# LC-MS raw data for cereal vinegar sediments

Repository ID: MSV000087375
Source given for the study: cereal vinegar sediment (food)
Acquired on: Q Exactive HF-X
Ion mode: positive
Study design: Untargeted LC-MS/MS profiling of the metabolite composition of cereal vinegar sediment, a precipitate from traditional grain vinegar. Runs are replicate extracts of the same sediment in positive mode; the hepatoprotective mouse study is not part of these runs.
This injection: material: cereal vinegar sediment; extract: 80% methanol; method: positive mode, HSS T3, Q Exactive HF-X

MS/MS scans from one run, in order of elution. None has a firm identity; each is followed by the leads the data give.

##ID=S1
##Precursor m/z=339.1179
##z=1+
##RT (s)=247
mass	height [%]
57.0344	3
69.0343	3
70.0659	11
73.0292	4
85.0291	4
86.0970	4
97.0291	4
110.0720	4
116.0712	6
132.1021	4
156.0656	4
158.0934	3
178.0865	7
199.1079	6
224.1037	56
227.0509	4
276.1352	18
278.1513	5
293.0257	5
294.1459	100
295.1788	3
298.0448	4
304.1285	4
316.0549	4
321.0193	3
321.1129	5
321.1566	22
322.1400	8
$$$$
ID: By mass alone: 116.0712 C5H10NO2+, 70.0659 C4H8N+. No confident formula. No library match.

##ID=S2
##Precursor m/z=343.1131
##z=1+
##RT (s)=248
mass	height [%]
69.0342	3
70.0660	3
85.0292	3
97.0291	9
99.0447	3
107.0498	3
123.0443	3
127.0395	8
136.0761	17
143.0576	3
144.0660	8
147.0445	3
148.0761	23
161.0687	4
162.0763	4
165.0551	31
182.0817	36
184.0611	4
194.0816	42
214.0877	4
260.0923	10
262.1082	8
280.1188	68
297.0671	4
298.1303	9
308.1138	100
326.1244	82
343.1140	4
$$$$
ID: By mass alone: 144.0660 C6H10NO3+, 136.0761 C8H10NO+, 127.0395 C6H7O3+, 97.0291 C5H5O2+. No confident formula. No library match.

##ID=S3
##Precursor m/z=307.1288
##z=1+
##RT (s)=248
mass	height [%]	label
70.0660	11	C4H8N+
81.0343	11	C5H5O+
84.0450	15	C4H6NO+
96.0449	13	C5H6NO+
97.0292	67	C5H5O2+
107.0498	38	C7H7O+
119.0494	13	C8H7O+
123.0448	23	C7H7O2+
127.0392	13	C6H7O3+
136.0758	16	C8H10NO+
138.0556	14	C7H8NO2+
143.0584	26
144.0664	42	C6H10NO3+
147.0445	18	C9H7O2+
148.0606	12	C5H10NO4+
156.0657	12	C7H10NO3+
165.0551	56	C9H9O3+
174.1131	100
202.0719	14	C8H12NO5+
204.1229	13
213.1030	31	C13H13N2O+ loss of C2H6O4
214.0868	23	C13H12NO2+ loss of C2H7NO3
241.0974	14	C14H13N2O2+ loss of CH6O3
260.0919	24
261.1238	15	C14H17N2O3+ loss of CH2O2
262.1052	35
289.1160	13
307.1305	100	precursor
$$$$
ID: Best ion formula, uncertain: C15H19N2O5+.

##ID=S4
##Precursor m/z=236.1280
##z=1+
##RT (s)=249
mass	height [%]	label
70.0659	4	C4H8N+
81.0340	2
84.0452	18	C4H6NO+
84.0812	2
85.0292	2
86.0972	4
96.0447	2
97.0292	3
98.0607	2
108.0450	59	C6H6NO+
111.0447	3
126.0557	11	C6H8NO2+
130.0504	100	C5H8NO3+
146.0602	2
150.0551	3
172.0617	2
177.1028	5
190.0302	2
190.0856	5
190.1604	3
191.0820	60
200.0721	2
200.0920	2
208.0983	3
218.0828	6
218.1189	2
218.1384	7
236.1279	11	precursor
$$$$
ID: Ion C13H18NO3+, likely [M+H]+ of C13H17NO3; structure open.

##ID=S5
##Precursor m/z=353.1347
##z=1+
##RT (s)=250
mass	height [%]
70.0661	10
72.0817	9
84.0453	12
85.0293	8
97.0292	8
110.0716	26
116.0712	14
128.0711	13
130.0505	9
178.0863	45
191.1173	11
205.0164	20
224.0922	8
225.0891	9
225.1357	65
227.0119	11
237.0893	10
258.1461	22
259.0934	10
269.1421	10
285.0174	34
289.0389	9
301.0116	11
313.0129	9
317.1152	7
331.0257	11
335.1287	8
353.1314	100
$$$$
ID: Losses from the precursor: 2 H2O to 317.1152, C5H7NO3 to 224.0922. By mass alone: 130.0505 C5H8NO3+, 128.0711 C6H10NO2+, 116.0712 C5H10NO2+, 110.0716 C5H8N3+, 97.0292 C5H5O2+, 85.0293 C4H5O2+. No confident formula. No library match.

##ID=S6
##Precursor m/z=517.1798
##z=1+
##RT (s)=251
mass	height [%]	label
63.0085	5	CH3O3+
66.0474	5
70.0658	7	C4H8N+
84.0452	55	C4H6NO+
86.0972	9	C5H12N+
90.0557	5	C3H8NO2+
102.0559	6	C4H8NO2+
112.8408	5
130.0506	32	C5H8NO3+
132.1026	7	C6H14NO2+
138.0553	12	C7H8NO2+
148.0607	31	C5H10NO4+
173.8867	6
195.0768	12	C9H11N2O3+
213.0876	15	C9H13N2O4+
241.0827	100	C10H13N2O5+
259.0935	81	C10H15N2O6+
276.1190	5
306.1513	8
355.1130	8
365.9646	5
391.1833	13
429.1513	20	C18H25N2O10+ loss of C2H4N2O2
430.1557	11
499.1759	5
$$$$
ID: Best ion formula, uncertain: C20H29N4O12+.

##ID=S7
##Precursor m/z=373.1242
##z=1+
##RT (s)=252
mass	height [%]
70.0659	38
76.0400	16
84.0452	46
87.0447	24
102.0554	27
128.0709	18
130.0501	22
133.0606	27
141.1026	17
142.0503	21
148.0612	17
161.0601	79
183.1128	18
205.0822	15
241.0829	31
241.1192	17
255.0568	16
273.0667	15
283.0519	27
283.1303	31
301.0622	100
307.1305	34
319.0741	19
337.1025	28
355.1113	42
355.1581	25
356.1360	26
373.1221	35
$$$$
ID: Losses from the precursor: C5H8O4 to 241.0829. By mass alone: 148.0612 C5H10NO4+, 142.0503 C6H8NO3+, 141.1026 C7H13N2O+, 130.0501 C5H8NO3+, 128.0709 C6H10NO2+, 102.0554 C4H8NO2+, 87.0447 C4H7O2+, 84.0452 C4H6NO+, 76.0400 C2H6NO2+, 70.0659 C4H8N+. No confident formula. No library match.

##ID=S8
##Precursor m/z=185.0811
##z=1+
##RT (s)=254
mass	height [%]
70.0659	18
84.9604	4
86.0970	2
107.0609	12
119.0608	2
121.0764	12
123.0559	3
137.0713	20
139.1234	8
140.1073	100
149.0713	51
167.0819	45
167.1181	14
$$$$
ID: By mass alone: 137.0713 C7H9N2O+, 121.0764 C7H9N2+, 107.0609 C6H7N2+. No confident formula. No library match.

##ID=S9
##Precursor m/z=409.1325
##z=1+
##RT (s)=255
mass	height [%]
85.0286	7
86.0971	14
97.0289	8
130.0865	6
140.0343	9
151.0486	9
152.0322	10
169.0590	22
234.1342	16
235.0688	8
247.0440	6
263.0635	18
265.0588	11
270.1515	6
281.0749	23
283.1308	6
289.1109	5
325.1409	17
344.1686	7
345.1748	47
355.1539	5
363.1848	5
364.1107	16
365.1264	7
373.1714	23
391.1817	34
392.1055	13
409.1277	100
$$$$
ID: Losses from the precursor: C12H20O10 to 85.0286. By mass alone: 130.0865 C6H12NO2+, 97.0289 C5H5O2+, 86.0971 C5H12N+, 85.0286 C4H5O2+. No confident formula. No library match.

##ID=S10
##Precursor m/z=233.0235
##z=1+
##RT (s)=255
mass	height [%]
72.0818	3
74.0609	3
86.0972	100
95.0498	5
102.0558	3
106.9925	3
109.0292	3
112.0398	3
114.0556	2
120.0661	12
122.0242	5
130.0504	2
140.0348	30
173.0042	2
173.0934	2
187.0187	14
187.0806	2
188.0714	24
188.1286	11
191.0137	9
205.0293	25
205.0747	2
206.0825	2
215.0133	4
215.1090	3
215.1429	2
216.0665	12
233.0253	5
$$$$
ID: Losses from the precursor: CO to 205.0293, CH2O2 to 187.0187. By mass alone: 140.0348 C6H6NO3+. No confident formula. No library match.

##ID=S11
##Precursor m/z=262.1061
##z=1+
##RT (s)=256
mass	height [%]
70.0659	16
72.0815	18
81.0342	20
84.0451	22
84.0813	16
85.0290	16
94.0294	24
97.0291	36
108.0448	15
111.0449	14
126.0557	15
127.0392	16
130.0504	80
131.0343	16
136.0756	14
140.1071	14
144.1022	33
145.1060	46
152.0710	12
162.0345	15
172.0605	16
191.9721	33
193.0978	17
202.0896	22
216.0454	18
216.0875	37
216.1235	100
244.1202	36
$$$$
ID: By mass alone: 152.0710 C8H10NO2+, 144.1022 C7H14NO2+, 140.1071 C8H14NO+, 131.0343 C5H7O4+, 130.0504 C5H8NO3+, 127.0392 C6H7O3+, 126.0557 C6H8NO2+, 111.0449 C6H7O2+, 108.0448 C6H6NO+, 97.0291 C5H5O2+, 94.0294 C5H4NO+, 85.0290 C4H5O2+, 84.0813 C5H10N+, 84.0451 C4H6NO+, 81.0342 C5H5O+, 72.0815 C4H10N+, 70.0659 C4H8N+. No confident formula. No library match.

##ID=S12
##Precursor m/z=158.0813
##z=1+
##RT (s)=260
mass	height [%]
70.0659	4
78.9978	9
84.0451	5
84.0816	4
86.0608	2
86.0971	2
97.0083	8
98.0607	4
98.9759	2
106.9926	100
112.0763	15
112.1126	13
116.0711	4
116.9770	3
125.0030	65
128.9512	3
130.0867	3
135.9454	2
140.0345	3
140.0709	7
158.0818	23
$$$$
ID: Composition C7H12NO3+; not identified further. Some main peaks are unassigned, so the spectrum may be mixed.

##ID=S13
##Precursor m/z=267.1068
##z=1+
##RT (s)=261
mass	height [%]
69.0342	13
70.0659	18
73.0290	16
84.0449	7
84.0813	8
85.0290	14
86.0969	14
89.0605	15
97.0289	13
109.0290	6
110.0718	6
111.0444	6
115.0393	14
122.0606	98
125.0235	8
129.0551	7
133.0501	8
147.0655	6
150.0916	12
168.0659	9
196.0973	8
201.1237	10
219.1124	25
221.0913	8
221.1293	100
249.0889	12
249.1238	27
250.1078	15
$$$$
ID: By mass alone: 168.0659 C8H10NO3+, 133.0501 C5H9O4+, 129.0551 C6H9O3+, 125.0235 C6H5O3+, 115.0393 C5H7O3+, 111.0444 C6H7O2+, 110.0718 C5H8N3+, 109.0290 C6H5O2+, 97.0289 C5H5O2+, 89.0605 C4H9O2+, 86.0969 C5H12N+, 85.0290 C4H5O2+, 84.0813 C5H10N+, 84.0449 C4H6NO+, 73.0290 C3H5O2+, 70.0659 C4H8N+, 69.0342 C4H5O+. No confident formula. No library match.

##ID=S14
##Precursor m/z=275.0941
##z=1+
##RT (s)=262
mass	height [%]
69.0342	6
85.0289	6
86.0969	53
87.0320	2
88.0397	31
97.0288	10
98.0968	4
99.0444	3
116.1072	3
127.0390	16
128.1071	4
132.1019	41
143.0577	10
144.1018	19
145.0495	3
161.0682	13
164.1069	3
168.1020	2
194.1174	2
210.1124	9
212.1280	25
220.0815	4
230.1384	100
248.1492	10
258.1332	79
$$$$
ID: By mass alone: 97.0288 C5H5O2+, 85.0289 C4H5O2+, 69.0342 C4H5O+. No confident formula. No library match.

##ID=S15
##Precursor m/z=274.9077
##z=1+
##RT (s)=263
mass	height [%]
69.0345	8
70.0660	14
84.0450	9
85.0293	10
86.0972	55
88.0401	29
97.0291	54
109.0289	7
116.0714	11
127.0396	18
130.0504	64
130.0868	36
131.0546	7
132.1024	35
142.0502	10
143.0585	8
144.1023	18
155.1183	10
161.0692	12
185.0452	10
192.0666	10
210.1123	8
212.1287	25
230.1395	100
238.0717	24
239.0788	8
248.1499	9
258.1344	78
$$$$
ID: By mass alone: 70.0660 C4H8N+. No confident formula. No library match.

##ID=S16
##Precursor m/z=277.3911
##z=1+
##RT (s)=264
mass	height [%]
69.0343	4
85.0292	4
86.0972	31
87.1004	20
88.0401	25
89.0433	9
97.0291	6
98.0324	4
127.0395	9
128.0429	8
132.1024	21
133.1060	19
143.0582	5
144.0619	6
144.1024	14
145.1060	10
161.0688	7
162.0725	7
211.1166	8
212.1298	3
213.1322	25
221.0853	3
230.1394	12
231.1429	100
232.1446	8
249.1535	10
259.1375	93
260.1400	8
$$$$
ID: No confident formula. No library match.

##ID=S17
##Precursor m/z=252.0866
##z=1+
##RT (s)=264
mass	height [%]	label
60.0452	8	C2H6NO+
69.0704	3
70.0659	6	C4H8N+
84.0813	3
85.0290	3
86.0972	20
95.0495	5	C6H7O+
97.0288	4
109.0289	3
110.0715	4
116.0712	3
127.0395	3
138.0549	3
140.0345	17	C6H6NO3+
156.0774	10
160.0761	5	C10H10NO+ loss of C2H4O4
173.1293	8
183.0767	6
188.0717	10	C11H10NO2+ loss of CH2O2 + H2O
192.1023	3
204.0667	4	C11H10NO3+ loss of CH4O2
206.0818	100	C11H12NO3+ loss of CH2O2
207.0856	3
207.1125	6
216.0663	11	C12H10NO3+ loss of 2 H2O
234.0763	17	C12H12NO4+ loss of H2O
234.1129	53
252.0868	61	precursor
$$$$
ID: Best ion formula, uncertain: C12H14NO5+.

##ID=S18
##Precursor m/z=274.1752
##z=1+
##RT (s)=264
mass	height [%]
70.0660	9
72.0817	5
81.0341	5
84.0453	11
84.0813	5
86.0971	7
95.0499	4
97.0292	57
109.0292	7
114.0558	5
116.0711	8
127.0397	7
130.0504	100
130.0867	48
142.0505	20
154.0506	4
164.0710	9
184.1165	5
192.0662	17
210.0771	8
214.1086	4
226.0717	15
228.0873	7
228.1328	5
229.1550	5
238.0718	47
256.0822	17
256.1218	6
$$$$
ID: By mass alone: 142.0505 C6H8NO3+, 130.0867 C6H12NO2+, 130.0504 C5H8NO3+, 127.0397 C6H7O3+, 116.0711 C5H10NO2+, 114.0558 C5H8NO2+, 97.0292 C5H5O2+, 86.0971 C5H12N+, 84.0453 C4H6NO+. No confident formula. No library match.

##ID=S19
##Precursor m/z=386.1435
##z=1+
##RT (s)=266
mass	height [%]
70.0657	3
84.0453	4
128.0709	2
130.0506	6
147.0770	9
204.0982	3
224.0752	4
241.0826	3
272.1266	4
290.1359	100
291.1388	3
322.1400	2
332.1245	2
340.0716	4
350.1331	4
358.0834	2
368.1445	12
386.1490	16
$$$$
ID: By mass alone: 147.0770 C5H11N2O3+, 130.0506 C5H8NO3+. No confident formula. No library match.
